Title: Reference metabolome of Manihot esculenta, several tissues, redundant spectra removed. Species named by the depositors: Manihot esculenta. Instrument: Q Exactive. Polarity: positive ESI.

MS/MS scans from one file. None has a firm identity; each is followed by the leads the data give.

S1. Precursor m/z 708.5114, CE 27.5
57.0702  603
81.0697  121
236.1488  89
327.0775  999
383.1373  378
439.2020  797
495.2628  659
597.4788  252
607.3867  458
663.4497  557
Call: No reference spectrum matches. Formula: undetermined. Small ions: 81.0697 C6H9+, 57.0702 C4H9+.

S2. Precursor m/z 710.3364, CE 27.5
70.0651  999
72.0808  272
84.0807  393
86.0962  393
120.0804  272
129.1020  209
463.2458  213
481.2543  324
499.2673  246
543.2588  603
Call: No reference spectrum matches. Formula: undetermined. Small ions: 129.1020 C6H13N2O+, 120.0804 C8H10N+, 86.0962 C5H12N+, 84.0807 C5H10N+, 72.0808 C4H10N+, 70.0651 C4H8N+. Often a marker: 120.0804 (phenylalanine immonium), 86.0962 (leucine or isoleucine immonium), 84.0807 (lysine or pipecolate immonium); isomers are possible.

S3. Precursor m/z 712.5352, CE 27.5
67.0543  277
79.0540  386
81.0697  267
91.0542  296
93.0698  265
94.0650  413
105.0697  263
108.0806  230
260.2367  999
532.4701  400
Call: A weak lead: HexCer 34:3;O3, C40H73NO9, [M+H]+. Confidence 0.66.

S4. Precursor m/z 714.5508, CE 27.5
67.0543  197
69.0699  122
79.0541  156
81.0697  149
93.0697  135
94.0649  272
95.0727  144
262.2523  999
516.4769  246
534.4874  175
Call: A weak lead: HexCer 34:2;O3, C40H75NO9, [M+H]+. Confidence 0.60.

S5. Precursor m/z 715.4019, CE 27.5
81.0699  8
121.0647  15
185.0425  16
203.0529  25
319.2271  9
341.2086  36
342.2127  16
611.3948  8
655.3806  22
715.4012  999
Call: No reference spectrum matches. Formula: undetermined. Neutral losses: C2H4O2 to 655.3806. Small ions: 121.0647 C8H9O+, 81.0699 C6H9+.

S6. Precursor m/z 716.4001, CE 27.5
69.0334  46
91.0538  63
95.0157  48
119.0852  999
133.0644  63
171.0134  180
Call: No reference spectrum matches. Candidate ion formulas, none certain: C39H58NO11+ 0.53. Small ions: 119.0852 C9H11+, 91.0538 C7H7+.

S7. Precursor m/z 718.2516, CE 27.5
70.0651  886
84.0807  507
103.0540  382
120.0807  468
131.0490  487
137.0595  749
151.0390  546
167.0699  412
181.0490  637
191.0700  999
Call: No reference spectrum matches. Candidate ion formulas, none certain: C26H44N3O20+ 0.17. Small ions: 120.0807 C8H10N+, 103.0540 C8H7+, 84.0807 C5H10N+, 70.0651 C4H8N+. Often a marker: 120.0807 (phenylalanine immonium), 84.0807 (lysine or pipecolate immonium), 70.0651 (proline immonium); isomers are possible.

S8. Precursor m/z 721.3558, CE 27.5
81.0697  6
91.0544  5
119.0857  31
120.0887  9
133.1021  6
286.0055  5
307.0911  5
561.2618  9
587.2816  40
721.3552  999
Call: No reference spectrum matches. Formula: undetermined. Small ions: 119.0857 C9H11+, 91.0544 C7H7+, 81.0697 C6H9+.

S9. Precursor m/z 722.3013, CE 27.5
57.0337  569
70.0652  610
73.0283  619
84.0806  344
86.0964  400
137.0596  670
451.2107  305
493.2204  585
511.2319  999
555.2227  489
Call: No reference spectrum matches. Candidate ion formulas, none certain: C35H48NO15+ 0.72. Small ions: 137.0596 C8H9O2+, 86.0964 C5H12N+, 84.0806 C5H10N+, 73.0283 C3H5O2+, 70.0652 C4H8N+, 57.0337 C3H5O+. Often a marker: 86.0964 (leucine or isoleucine immonium), 84.0806 (lysine or pipecolate immonium), 70.0652 (proline immonium); isomers are possible.

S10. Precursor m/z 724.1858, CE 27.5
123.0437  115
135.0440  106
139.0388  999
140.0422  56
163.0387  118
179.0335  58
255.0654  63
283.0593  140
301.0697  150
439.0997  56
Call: Tentative composition C35H34NO16+. Confidence 0.83.

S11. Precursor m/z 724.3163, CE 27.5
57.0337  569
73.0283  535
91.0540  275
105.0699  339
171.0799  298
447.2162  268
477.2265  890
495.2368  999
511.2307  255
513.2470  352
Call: Tentative composition C35H50NO15+. Confidence 0.82.

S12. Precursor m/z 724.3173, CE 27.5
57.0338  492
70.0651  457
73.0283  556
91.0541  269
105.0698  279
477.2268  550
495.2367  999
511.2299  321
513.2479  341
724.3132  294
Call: Tentative composition C35H50NO15+. Confidence 0.82.

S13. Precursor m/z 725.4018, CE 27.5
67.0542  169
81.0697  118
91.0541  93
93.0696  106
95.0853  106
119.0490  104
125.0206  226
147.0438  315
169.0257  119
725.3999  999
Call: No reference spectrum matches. Candidate ion formulas, none certain: C43H58NaO8+ 0.13. Small ions: 95.0853 C7H11+, 93.0696 C7H9+, 91.0541 C7H7+, 81.0697 C6H9+, 67.0542 C5H7+. Often a marker: 91.0541 (benzyl or tropylium); isomers are possible.

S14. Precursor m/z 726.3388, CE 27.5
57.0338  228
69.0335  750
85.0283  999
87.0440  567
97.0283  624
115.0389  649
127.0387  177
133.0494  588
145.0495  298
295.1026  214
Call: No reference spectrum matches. Candidate ion formulas, none certain: C28H56NO20+ 0.57. Small ions: 145.0495 C6H9O4+, 133.0494 C5H9O4+, 115.0389 C5H7O3+, 97.0283 C5H5O2+, 87.0440 C4H7O2+, 85.0283 C4H5O2+, 69.0335 C4H5O+, 57.0338 C3H5O+.

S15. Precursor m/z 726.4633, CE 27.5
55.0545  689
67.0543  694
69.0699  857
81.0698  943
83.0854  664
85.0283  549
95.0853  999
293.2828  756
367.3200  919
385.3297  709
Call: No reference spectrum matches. Candidate ion formulas, none certain: C35H68NO14+ 0.61. If right, neutral C35H64O14, [M+NH4]+. Small ions: 95.0853 C7H11+, 85.0283 C4H5O2+, 83.0854 C6H11+, 81.0698 C6H9+, 69.0699 C5H9+, 67.0543 C5H7+, 55.0545 C4H7+.

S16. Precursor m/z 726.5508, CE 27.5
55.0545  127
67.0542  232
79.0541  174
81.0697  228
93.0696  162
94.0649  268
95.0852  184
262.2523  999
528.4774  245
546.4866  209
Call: A weak lead: HexCer 35:3;O3, C41H75NO9, [M+H]+. Confidence 0.82.

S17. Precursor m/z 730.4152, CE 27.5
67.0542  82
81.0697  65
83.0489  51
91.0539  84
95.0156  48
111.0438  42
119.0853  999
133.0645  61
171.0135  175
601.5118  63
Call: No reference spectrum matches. Candidate ion formulas, none certain: C40H60NO11+ 0.42. Small ions: 119.0853 C9H11+, 91.0539 C7H7+, 83.0489 C5H7O+, 81.0697 C6H9+, 67.0542 C5H7+.

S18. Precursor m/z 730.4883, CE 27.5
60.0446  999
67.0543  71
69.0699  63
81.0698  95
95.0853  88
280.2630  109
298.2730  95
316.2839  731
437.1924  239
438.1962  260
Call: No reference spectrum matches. Candidate ion formulas, none certain: C42H68NO9+ 0.62. If right, neutral C42H67NO9, [M+H]+. Small ions: 95.0853 C7H11+, 81.0698 C6H9+, 69.0699 C5H9+, 67.0543 C5H7+, 60.0446 C2H6NO+.

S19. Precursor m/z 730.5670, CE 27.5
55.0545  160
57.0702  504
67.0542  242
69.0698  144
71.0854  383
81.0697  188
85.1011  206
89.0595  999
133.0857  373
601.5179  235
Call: [M+NH4]+ of C37H76O12; a weak lead is CCCCCCCCCCCCCCCOCCOCCOCCOCCOCCOCCOCCOCCOCCOCCOCCO or something close to it. Likely class: Organooxygen compounds. Confidence 0.51.
Ranked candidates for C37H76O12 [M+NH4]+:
- CCCCCCCCCCCCCCCOCCOCCOCCOCCOCCOCCOCCOCCOCCOCCOCCO (0.32)
- something else (0.68)

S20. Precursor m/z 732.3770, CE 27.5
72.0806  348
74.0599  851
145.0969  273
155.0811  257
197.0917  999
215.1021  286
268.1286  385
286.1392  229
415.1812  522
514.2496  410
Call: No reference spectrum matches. Candidate ion formulas, none certain: C31H54N7O13+ 0.11. Small ions: 155.0811 C7H11N2O2+, 145.0969 C6H13N2O2+, 74.0599 C3H8NO+, 72.0806 C4H10N+.

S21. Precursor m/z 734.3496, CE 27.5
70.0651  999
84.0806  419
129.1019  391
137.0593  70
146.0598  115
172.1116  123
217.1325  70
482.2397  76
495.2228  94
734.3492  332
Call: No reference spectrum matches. Candidate ion formulas, none certain: C36H52N3O13+ 0.11. Small ions: 172.1116 C12H14N+, 129.1019 C6H13N2O+, 84.0806 C5H10N+, 70.0651 C4H8N+. Often a marker: 84.0806 (lysine or pipecolate immonium), 70.0651 (proline immonium); isomers are possible.

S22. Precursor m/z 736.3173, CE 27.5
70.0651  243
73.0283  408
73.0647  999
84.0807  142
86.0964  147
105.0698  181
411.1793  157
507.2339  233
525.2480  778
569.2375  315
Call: Tentative composition C36H50NO15+. Confidence 0.51.

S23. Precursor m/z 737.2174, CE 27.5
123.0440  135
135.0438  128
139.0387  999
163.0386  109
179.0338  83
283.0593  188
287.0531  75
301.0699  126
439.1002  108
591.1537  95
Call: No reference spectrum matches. Formula: undetermined. Small ions: 139.0387 C7H7O3+, 123.0440 C7H7O2+.

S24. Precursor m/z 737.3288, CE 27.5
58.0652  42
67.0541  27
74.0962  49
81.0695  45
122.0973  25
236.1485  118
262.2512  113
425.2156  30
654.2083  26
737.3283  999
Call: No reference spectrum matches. Formula: undetermined. Small ions: 81.0695 C6H9+, 74.0962 C4H12N+, 67.0541 C5H7+, 58.0652 C3H8N+.

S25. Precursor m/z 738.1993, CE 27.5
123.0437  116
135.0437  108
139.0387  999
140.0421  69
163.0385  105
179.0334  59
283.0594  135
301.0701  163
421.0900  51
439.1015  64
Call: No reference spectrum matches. Candidate ion formulas, none certain: C31H36N3O18+ 0.17. Small ions: 139.0387 C7H7O3+, 123.0437 C7H7O2+.

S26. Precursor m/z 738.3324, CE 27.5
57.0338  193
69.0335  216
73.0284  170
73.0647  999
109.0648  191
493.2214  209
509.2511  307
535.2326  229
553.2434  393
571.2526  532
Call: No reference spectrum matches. Formula: undetermined. Small ions: 109.0648 C7H9O+, 73.0647 C4H9O+, 73.0284 C3H5O2+, 69.0335 C4H5O+, 57.0338 C3H5O+.

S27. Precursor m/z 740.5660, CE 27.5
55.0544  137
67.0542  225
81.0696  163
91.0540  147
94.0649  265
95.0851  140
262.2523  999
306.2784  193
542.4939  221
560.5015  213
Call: Probably HexCer 36:3;O3, C42H77NO9, as [M+H]+. Confidence 0.80.

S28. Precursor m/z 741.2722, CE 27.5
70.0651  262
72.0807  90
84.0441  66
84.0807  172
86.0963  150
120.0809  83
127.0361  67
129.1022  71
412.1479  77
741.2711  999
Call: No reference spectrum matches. Formula: undetermined. Small ions: 129.1022 C6H13N2O+, 120.0809 C8H10N+, 86.0963 C5H12N+, 84.0807 C5H10N+, 84.0441 C4H6NO+, 72.0807 C4H10N+, 70.0651 C4H8N+. Often a marker: 120.0809 (phenylalanine immonium), 86.0963 (leucine or isoleucine immonium), 84.0807 (lysine or pipecolate immonium); isomers are possible.

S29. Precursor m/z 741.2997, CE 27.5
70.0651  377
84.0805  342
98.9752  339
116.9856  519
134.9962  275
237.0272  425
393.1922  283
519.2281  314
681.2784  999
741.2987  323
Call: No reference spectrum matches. Formula: undetermined. Neutral losses: C2H4O2 to 681.2784. Small ions: 84.0805 C5H10N+, 70.0651 C4H8N+. Often a marker: 84.0805 (lysine or pipecolate immonium), 70.0651 (proline immonium); isomers are possible.

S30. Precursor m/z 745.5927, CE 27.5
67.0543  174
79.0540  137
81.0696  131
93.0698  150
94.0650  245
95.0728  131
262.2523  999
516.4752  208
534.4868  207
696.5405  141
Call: Tentative composition C41H81N2O9+. Confidence 0.57.
